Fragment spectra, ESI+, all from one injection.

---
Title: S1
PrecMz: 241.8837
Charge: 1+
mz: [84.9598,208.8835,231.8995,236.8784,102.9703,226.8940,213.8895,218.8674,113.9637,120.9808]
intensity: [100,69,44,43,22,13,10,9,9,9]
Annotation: Likely inorganic or metal-containing ion. Observed at 719 s.

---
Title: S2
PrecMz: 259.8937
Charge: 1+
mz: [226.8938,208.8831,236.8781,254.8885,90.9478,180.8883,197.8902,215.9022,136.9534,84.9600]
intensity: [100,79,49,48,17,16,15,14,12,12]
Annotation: Likely inorganic or metal-containing ion. Observed at 719 s.

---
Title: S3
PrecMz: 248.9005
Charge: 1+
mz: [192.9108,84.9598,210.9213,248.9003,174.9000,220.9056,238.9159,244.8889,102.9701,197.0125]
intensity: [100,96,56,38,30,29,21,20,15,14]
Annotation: Likely inorganic or metal-containing ion. Observed at 721 s.

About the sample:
Organism: Homo sapiens
Acquired on: Q Exactive
Preparation in this study: Swabs extracted with 100% water, 50% or 90% ethanol, or 50% or 90% methanol; C18 reversed-phase UHPLC, Q Exactive, positive mode LC-MS/MS.
Sample: method: C18 RP-UHPLC Q Exactive positive; material: feces; extract: 100% water; swab type: S2
Title: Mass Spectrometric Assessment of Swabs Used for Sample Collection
